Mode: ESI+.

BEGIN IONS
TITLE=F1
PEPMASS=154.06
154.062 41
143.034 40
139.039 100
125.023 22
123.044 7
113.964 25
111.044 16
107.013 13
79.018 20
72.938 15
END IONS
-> Low-mass fragments fit 111.044 C6H7O2+, 79.018 C5H3O+. Retention time: 1.7 min.

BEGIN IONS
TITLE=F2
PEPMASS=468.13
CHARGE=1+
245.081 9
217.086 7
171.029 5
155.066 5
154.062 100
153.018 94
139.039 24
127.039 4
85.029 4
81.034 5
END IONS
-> Low-mass fragments fit 139.039 C7H7O3+, 81.034 C5H5O+. Retention time: 1.7 min.

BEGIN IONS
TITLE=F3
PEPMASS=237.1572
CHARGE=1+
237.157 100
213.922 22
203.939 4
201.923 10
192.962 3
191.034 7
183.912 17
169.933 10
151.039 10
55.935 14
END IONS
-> Reads as inorganic or metal-containing ion. Retention time: 1.9 min.

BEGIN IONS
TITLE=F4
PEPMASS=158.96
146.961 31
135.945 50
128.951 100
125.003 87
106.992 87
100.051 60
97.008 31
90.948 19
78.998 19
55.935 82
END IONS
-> Reads as inorganic or metal-containing ion. Retention time: 1.8 min.

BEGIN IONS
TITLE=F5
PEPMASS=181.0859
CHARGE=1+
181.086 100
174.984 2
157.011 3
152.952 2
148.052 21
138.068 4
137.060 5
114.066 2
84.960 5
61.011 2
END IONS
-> Low-mass fragments fit 114.066 C4H8N3O+. Retention time: 1.7 min.

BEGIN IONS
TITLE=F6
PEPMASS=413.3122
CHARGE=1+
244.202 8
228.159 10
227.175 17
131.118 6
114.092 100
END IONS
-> Low-mass fragments fit 131.118 C6H15N2O+, 114.092 C6H12NO+. Retention time: 1.8 min.

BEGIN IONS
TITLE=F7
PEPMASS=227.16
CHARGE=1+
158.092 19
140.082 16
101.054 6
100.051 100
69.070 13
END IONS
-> Low-mass fragments fit 140.082 C6H10N3O+, 100.051 C3H6N3O+, 69.070 C5H9+. Retention time: 1.8 min.

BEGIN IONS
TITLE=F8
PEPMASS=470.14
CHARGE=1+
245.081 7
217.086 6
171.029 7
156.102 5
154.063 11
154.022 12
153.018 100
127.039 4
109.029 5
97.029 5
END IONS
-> Low-mass fragments fit 156.102 C8H14NO2+, 109.029 C6H5O2+. Retention time: 1.7 min.

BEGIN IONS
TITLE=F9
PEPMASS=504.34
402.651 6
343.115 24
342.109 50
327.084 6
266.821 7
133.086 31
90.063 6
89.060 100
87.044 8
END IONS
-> Low-mass fragments fit 133.086 C6H13O3+, 89.060 C4H9O2+, 87.044 C4H7O2+. Retention time: 1.8 min.

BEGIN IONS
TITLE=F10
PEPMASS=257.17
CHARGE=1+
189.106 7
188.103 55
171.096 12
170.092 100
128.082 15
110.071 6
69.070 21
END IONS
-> Low-mass fragments fit 170.092 C7H12N3O2+, 69.070 C5H9+. Retention time: 1.8 min.

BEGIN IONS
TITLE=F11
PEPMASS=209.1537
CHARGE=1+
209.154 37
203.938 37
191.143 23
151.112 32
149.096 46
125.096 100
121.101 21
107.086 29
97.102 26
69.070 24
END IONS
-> Low-mass fragments fit 151.112 C10H15O+, 149.096 C10H13O+, 125.096 C8H13O+, 107.086 C8H11+, 97.102 C7H13+. Retention time: 1.6 min.

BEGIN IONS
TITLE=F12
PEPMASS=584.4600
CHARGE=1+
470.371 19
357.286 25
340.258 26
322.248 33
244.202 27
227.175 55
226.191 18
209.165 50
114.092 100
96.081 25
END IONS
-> Best ion formula, uncertain: C30H59N6O5+. What was isolated is the M+1 isotope of that ion. Retention time: 1.6 min.

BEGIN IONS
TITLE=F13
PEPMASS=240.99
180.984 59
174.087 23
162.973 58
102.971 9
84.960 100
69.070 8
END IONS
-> Reads as inorganic or metal-containing ion. Retention time: 1.7 min.

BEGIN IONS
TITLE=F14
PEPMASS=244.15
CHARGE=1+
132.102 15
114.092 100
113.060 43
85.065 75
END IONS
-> Low-mass fragments fit 114.092 C6H12NO+, 85.065 C5H9O+. Retention time: 1.6 min.

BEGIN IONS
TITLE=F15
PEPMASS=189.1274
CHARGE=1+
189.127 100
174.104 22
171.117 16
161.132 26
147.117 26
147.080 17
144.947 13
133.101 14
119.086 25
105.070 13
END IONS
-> Low-mass fragments fit 161.132 C12H17+, 147.117 C11H15+, 147.080 C10H11O+, 133.101 C10H13+, 119.086 C9H11+. Retention time: 1.7 min.

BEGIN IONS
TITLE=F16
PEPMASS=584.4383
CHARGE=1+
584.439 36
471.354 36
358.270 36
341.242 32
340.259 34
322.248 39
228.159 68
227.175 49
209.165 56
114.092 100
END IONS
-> Low-mass fragments fit 114.092 C6H12NO+. Retention time: 1.8 min.

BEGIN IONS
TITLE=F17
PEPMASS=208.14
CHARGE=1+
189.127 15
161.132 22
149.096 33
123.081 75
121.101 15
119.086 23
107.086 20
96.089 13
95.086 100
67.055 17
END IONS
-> Unassigned. Retention time: 1.7 min.

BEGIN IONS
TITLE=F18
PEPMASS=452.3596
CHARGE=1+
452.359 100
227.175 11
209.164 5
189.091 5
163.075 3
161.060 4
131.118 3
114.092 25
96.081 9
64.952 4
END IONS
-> Low-mass fragments fit 131.118 C6H15N2O+, 114.092 C6H12NO+, 96.081 C6H10N+. Retention time: 1.7 min.

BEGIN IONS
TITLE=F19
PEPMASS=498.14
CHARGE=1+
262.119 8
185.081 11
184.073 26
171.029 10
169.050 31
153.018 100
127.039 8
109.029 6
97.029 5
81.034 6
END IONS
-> Low-mass fragments fit 127.039 C6H7O3+, 109.029 C6H5O2+, 97.029 C5H5O2+, 81.034 C5H5O+. Retention time: 1.9 min.

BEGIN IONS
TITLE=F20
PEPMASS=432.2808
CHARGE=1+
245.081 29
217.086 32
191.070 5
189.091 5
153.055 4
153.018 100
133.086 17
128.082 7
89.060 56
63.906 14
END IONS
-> Low-mass fragments fit 133.086 C6H13O3+, 128.082 C5H10N3O+, 89.060 C4H9O2+. Retention time: 1.7 min.

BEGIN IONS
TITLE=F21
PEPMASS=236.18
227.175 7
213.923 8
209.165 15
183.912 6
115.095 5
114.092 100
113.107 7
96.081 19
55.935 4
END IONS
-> Unassigned. Retention time: 1.7 min.

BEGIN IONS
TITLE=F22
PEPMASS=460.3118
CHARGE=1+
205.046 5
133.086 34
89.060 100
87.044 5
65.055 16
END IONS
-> Low-mass fragments fit 133.086 C6H13O3+, 89.060 C4H9O2+. Retention time: 1.7 min.

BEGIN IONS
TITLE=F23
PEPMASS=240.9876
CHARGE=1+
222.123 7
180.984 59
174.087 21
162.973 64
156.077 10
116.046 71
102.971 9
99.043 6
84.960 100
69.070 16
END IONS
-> Reads as inorganic or metal-containing ion. Retention time: 1.8 min.

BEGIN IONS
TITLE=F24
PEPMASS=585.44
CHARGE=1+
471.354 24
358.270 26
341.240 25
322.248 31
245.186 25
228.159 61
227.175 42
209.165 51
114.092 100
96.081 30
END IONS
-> [M+H]+ of C30H57N5O6; best candidate, uncertain: NCCCCCC(=O)NCCCCCC(=O)NCCCCCC(=O)NCCCCCC(=O)NCCCCCC(=O)O. What was isolated is the M+1 isotope of that ion. Retention time: 1.9 min.

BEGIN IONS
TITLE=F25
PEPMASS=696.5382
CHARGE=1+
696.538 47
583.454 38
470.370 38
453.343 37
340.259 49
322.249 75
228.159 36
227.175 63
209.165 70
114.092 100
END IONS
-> Low-mass fragments fit 114.092 C6H12NO+. Retention time: 1.8 min.

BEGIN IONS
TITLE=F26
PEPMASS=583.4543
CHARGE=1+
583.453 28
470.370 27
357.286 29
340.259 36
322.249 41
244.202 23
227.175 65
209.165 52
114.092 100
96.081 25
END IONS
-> Low-mass fragments fit 114.092 C6H12NO+, 96.081 C6H10N+. Retention time: 1.6 min.

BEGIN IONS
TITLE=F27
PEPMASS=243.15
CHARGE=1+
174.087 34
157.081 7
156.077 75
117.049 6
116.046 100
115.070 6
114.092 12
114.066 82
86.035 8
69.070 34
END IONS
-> Low-mass fragments fit 69.070 C5H9+. Retention time: 1.6 min.

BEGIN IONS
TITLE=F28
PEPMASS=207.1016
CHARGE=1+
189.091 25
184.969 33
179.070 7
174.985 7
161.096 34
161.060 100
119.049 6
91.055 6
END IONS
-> Low-mass fragments fit 91.055 C7H7+. Retention time: 1.8 min.

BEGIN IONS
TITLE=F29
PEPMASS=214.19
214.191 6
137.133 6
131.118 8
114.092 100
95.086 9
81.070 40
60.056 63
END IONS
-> Low-mass fragments fit 137.133 C10H17+, 131.118 C6H15N2O+, 114.092 C6H12NO+, 95.086 C7H11+, 81.070 C6H9+. Retention time: 1.9 min.

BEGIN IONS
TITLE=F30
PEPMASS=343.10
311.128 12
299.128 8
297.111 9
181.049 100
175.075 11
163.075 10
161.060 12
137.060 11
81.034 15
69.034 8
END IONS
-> Low-mass fragments fit 81.034 C5H5O+, 69.034 C4H5O+. Retention time: 1.8 min.

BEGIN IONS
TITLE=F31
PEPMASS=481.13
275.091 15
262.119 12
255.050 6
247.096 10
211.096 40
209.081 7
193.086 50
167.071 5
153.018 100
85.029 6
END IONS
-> Low-mass fragments fit 85.029 C4H5O2+. Retention time: 1.9 min.

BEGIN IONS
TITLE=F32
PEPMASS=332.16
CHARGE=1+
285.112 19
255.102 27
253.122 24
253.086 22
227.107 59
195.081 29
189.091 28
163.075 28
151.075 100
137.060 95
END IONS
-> Reads as calcium adduct ion (CaC11H29N2O5Na+). Retention time: 1.8 min.

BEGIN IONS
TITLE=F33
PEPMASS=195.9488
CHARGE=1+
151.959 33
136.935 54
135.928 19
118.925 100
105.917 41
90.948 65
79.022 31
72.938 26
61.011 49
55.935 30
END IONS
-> Reads as inorganic or metal-containing ion. Retention time: 1.6 min.

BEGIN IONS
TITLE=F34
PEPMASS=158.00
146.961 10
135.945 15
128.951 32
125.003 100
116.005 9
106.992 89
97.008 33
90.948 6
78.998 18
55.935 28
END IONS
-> Reads as inorganic or metal-containing ion. Retention time: 1.8 min.

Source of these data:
Organism or sample type: Euphorbiaceae
MS platform: Q-Exactive Plus
Preparation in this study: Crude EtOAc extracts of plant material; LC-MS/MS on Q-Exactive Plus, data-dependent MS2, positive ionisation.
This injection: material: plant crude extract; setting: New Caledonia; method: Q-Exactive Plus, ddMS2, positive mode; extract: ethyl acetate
Data set: New Caledonian Euphorbiaceae part2
